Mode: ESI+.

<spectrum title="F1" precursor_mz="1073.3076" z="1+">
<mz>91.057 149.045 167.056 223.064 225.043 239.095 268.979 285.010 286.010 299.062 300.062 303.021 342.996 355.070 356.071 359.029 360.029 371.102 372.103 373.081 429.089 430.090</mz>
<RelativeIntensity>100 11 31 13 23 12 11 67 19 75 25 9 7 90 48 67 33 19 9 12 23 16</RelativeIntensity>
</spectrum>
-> Reads as siloxane background ion. Estimated probability 0.95. RT = 0.4 min

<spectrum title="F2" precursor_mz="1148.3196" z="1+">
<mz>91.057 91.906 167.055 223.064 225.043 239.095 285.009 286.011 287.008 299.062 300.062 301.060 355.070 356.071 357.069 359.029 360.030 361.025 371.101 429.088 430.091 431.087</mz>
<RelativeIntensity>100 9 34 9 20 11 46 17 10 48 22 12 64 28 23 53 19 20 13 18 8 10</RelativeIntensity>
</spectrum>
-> Reads as siloxane background ion. Estimated probability 0.95. RT = 0.3 min

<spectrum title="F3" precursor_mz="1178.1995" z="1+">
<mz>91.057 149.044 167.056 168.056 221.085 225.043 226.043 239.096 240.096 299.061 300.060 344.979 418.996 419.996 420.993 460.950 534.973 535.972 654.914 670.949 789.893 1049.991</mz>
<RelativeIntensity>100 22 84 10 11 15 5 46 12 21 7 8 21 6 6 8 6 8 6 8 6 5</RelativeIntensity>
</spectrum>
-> Reads as siloxane background ion. Estimated probability 0.95. RT = 0.3 min

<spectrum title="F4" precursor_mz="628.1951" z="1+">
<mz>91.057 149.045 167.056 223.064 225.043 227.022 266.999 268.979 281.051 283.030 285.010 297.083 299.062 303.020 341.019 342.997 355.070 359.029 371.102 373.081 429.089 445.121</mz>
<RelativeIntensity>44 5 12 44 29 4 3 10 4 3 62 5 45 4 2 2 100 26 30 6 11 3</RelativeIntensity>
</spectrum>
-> Reads as siloxane background ion. Estimated probability 0.95. RT = 0.5 min

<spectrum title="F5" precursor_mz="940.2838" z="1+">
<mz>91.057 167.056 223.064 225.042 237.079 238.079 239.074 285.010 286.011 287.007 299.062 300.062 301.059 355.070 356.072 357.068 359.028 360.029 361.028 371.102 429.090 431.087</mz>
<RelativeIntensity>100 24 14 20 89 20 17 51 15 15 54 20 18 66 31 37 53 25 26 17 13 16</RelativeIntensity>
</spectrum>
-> Unassigned. RT = 0.3 min

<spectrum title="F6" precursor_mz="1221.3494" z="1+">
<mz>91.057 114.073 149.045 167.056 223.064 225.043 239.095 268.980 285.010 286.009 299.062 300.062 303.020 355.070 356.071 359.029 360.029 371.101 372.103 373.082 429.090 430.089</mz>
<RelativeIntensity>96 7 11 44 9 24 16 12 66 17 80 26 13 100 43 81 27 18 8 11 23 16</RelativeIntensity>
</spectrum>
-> Reads as siloxane background ion. Estimated probability 0.95. RT = 0.7 min

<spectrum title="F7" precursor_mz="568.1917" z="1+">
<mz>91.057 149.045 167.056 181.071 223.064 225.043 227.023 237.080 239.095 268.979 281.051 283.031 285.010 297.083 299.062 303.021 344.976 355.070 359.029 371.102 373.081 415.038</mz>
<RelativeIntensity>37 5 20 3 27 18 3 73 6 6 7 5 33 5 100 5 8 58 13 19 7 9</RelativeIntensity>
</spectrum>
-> Reads as siloxane background ion. Estimated probability 0.95. RT = 0.6 min

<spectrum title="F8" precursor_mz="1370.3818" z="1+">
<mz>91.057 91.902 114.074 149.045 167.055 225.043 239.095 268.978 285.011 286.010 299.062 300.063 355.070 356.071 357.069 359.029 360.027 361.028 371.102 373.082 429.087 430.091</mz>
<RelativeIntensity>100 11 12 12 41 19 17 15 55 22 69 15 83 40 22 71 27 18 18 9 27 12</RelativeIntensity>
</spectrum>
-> Reads as siloxane background ion. Estimated probability 0.95. RT = 0.6 min

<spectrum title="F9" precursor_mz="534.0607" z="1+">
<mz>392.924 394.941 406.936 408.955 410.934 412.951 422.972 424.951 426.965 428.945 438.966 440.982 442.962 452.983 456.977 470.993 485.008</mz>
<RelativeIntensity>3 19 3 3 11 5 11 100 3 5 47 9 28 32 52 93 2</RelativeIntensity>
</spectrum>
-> Reads as inorganic or metal-containing ion. Estimated probability 0.80. RT = 0.4 min

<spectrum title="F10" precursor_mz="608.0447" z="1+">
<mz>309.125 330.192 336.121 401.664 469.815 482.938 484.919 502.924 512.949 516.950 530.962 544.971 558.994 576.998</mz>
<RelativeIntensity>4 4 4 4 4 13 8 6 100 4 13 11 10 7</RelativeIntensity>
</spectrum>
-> Reads as inorganic or metal-containing ion. Estimated probability 0.80. RT = 0.4 min

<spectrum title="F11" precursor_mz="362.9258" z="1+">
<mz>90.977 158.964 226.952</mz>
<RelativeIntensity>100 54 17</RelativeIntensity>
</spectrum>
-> Reads as salt cluster ion (C5H5O10Na6+). Estimated probability 0.94. RT = 0.4 min

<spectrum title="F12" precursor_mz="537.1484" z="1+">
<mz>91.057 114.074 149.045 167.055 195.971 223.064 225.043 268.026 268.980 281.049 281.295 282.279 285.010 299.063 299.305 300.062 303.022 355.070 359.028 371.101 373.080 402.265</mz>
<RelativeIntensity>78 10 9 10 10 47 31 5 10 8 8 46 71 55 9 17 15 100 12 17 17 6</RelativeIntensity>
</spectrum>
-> Reads as siloxane background ion. Estimated probability 0.95. RT = 0.5 min

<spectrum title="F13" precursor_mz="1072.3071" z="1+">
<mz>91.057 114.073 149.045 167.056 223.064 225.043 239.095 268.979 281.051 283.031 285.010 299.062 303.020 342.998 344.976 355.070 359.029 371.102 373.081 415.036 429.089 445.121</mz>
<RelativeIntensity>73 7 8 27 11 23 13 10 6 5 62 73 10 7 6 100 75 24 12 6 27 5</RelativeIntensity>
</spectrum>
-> Reads as siloxane background ion. Estimated probability 0.95. RT = 0.5 min

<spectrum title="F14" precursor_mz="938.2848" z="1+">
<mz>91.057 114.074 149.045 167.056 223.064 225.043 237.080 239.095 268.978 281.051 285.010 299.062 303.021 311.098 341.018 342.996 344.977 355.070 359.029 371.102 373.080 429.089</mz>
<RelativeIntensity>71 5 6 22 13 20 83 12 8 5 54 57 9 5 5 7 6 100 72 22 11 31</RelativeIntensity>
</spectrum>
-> Reads as siloxane background ion. Estimated probability 0.95. RT = 0.5 min

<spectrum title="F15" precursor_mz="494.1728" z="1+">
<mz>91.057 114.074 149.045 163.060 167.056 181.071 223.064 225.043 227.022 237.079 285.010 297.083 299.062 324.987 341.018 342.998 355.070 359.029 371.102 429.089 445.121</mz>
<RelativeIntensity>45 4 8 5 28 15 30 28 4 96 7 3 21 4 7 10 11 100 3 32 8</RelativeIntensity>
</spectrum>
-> Reads as siloxane background ion. Estimated probability 0.95. RT = 0.5 min

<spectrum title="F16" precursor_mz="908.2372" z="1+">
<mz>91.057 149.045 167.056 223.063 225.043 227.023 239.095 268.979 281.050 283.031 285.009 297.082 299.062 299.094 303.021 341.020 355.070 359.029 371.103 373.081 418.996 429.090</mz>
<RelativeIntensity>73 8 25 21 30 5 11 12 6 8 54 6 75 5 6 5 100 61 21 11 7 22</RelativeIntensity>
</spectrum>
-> Reads as siloxane background ion. Estimated probability 0.95. RT = 0.5 min

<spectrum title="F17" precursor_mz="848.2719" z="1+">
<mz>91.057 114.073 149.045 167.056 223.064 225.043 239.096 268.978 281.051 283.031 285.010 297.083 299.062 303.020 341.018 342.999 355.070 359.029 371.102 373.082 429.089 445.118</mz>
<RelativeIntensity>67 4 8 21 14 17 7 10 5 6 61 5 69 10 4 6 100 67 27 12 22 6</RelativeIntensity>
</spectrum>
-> Reads as siloxane background ion. Estimated probability 0.95. RT = 0.5 min

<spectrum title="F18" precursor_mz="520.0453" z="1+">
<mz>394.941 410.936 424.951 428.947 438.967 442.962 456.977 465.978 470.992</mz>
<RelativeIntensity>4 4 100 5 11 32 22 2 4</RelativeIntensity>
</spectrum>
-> Reads as inorganic or metal-containing ion. Estimated probability 0.80. RT = 0.3 min

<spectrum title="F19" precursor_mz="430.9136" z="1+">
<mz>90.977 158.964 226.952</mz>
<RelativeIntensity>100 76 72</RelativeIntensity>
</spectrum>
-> Reads as salt cluster ion (C6H6O12Na7+). Estimated probability 0.84. RT = 0.4 min

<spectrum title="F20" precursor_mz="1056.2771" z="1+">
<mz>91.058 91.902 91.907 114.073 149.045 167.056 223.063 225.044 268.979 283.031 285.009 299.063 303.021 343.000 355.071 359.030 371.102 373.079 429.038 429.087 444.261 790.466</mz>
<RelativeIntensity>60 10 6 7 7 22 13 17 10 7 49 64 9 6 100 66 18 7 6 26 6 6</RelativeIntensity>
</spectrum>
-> Reads as siloxane background ion. Estimated probability 0.95. RT = 0.6 min

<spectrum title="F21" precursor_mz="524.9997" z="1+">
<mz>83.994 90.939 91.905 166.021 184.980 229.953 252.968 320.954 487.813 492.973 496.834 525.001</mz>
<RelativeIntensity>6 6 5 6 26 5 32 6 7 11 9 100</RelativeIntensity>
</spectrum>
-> Reads as inorganic or metal-containing ion. Estimated probability 0.65. RT = 0.3 min

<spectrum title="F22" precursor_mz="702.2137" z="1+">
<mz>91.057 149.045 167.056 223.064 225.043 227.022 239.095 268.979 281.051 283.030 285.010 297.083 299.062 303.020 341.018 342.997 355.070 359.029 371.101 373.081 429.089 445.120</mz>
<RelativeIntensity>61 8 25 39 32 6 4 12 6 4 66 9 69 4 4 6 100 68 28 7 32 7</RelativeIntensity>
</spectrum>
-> Reads as siloxane background ion. Estimated probability 0.95. RT = 0.7 min

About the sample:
Instrument: Q Exactive
Study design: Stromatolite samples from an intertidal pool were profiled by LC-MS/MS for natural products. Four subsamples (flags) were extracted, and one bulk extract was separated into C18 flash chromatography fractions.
Run type: blank
Dataset: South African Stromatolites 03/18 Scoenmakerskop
